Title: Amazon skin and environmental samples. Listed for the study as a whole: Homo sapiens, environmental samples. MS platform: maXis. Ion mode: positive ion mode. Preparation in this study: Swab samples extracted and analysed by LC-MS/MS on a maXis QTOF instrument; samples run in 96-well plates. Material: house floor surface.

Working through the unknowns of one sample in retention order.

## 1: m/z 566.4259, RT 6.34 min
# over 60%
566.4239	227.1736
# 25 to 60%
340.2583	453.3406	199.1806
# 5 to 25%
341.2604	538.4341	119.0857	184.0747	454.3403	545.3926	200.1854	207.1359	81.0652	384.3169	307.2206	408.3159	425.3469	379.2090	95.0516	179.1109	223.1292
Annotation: Likely formula C30H55N5O5 ([M+H]+, ion C30H56N5O5+). Class: Carboxylic acids and derivatives. This scan alone may not settle the call.
Chance of each structure for C30H55N5O5 [M+H]+: CC(C)CC1NC(=O)C(CC(C)C)NC(=O)C(CC(C)C)NC(=O)C(CC(C)C)NC(=O)C(CC(C)C)NC1=O 0.15; Viscumamide, CCC(C)C1NC(=O)C(CC(C)C)NC(=O)C(C(C)CC)NC(=O)C(CC(C)C)NC(=O)C(CC(C)C)NC1=O 0.11; Clavatustide C, CCC(C)C1NC(=O)C(CC(C)C)NC(=O)C(CC(C)C)NC(=O)C(CC(C)C)NC(=O)C(C(C)CC)NC1=O 0.06; Cyclo-(L-Ile-Leu-Leu-Leu-Leu), CCC(C)C1NC(=O)C(CC(C)C)NC(=O)C(CC(C)C)NC(=O)C(CC(C)C)NC(=O)C(CC(C)C)NC1=O 0.05; other 0.63

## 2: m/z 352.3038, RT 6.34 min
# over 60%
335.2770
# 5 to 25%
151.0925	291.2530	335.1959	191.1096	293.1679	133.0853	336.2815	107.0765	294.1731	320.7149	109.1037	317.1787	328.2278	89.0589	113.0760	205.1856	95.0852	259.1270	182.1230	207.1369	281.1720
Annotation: Losses from the precursor: NH3 to 335.2770. Tentative composition C18H42NO5+. This scan alone may not settle the call. Some main peaks are unassigned, so the spectrum may be mixed.

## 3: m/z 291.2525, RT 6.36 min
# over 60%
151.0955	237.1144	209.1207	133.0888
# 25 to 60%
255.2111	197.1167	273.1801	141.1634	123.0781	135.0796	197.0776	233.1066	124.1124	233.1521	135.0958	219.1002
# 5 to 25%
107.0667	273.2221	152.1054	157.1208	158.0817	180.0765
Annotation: Fragments with one fitting formula: 141.1634 C10H21+, 124.1124 C8H14N+.

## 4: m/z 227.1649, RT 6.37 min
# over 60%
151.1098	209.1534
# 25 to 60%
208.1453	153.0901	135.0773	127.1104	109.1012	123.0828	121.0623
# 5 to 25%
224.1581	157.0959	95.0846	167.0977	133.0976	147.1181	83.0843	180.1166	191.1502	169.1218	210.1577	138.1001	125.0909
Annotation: Losses from the precursor: H2O to 209.1534. Fragments with one fitting formula: 109.1012 C8H13+.

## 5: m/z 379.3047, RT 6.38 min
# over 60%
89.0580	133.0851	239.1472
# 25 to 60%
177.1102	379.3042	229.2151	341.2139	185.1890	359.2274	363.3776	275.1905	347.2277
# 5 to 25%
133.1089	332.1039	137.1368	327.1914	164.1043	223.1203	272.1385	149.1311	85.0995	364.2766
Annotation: Tentative composition C20H43O6+. This scan alone may not settle the call. Some main peaks are unassigned, so the spectrum may be mixed.

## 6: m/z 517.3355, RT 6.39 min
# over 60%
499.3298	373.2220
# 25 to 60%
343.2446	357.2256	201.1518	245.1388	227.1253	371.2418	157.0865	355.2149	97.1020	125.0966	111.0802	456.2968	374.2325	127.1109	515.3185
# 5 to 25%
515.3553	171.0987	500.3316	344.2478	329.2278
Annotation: Fragments with one fitting formula: 157.0865 C8H13O3+, 125.0966 C8H13O+, 97.1020 C7H13+.

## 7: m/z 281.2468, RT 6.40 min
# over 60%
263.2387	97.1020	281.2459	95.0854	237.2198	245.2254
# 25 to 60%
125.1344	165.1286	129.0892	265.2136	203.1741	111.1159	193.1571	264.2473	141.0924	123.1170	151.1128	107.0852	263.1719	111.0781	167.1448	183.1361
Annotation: Losses from the precursor: 2 H2O to 245.2254. Ion formula C18H33O2+; adduct and structure open. This scan alone may not settle the call.

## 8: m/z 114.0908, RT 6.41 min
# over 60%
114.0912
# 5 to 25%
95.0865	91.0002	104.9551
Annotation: Ion formula C6H12NO+; adduct and structure open. This scan alone may not settle the call.

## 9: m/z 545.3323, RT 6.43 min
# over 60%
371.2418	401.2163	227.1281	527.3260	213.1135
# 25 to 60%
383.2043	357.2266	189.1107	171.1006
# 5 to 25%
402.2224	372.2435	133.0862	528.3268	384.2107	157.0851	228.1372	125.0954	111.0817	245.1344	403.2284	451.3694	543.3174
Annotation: Tentative composition C28H49O10+.

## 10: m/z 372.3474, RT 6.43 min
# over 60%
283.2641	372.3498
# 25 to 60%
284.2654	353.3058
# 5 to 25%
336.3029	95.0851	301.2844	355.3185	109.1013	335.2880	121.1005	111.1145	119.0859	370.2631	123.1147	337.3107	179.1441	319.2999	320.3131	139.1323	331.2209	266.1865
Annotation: Losses from the precursor: H2O + NH3 to 337.3107. Tentative composition C22H46NO3+.

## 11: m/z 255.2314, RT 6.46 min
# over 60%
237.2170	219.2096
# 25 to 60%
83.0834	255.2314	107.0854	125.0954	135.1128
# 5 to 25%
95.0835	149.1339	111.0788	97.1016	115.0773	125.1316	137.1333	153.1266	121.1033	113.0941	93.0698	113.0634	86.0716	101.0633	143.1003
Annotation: Losses from the precursor: 2 H2O to 219.2096. Ion formula C16H31O2+; adduct and structure open. Some main peaks are unassigned, so the spectrum may be mixed.

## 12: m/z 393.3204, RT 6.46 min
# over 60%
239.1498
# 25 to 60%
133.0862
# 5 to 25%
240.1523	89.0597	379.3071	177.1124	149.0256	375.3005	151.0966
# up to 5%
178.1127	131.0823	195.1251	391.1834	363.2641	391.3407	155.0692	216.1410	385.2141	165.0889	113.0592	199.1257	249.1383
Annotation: Tentative composition C21H45O6+. This scan alone may not settle the call.
Chance of each structure for C21H44O6 [M+H]+: 2-[2-[2-[2-(2-undecoxyethoxy)ethoxy]ethoxy]ethoxy]ethanol, CCCCCCCCCCCOCCOCCOCCOCCOCCO 0.11; other 0.89

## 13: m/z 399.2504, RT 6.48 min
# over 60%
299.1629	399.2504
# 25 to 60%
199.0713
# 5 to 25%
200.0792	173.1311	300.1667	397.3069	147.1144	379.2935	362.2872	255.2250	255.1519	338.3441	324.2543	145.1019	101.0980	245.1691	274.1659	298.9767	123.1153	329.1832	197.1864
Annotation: Ion formula C18H40O7P+; adduct and structure open. This scan alone may not settle the call.

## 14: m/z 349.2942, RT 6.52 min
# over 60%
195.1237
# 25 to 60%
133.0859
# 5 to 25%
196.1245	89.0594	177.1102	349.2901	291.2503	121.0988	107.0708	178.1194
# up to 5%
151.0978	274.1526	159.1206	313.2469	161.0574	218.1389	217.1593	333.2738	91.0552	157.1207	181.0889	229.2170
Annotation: Likely formula C19H40O5 ([M+H]+, ion C19H41O5+). This scan alone may not settle the call.
Chance of each structure for C19H40O5 [M+H]+: 2-[2-[2-(2-undecoxyethoxy)ethoxy]ethoxy]ethanol, CCCCCCCCCCCOCCOCCOCCOCCO 0.30; 2-[2-[2-[2-(3-methyldecoxy)ethoxy]ethoxy]ethoxy]ethanol, CCCCCCCC(C)CCOCCOCCOCCOCCO 0.06; 2-[2-[2-[2-(2-methyldecoxy)ethoxy]ethoxy]ethoxy]ethanol, CCCCCCCCC(C)COCCOCCOCCOCCO 0.04; 2-[2-[2-(2-undecan-5-yloxyethoxy)ethoxy]ethoxy]ethanol, CCCCCCC(CCCC)OCCOCCOCCOCCO 0.03; 2-[2-[2-[2-(4-methyldecoxy)ethoxy]ethoxy]ethoxy]ethanol, CCCCCCC(C)CCCOCCOCCOCCOCCO 0.03; other 0.54

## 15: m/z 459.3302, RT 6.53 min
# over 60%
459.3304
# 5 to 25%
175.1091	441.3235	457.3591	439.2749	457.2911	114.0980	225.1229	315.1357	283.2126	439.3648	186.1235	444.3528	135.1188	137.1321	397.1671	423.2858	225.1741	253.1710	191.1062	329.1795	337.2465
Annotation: Tentative composition C23H48NaO7+. This ion alone may not settle the call.
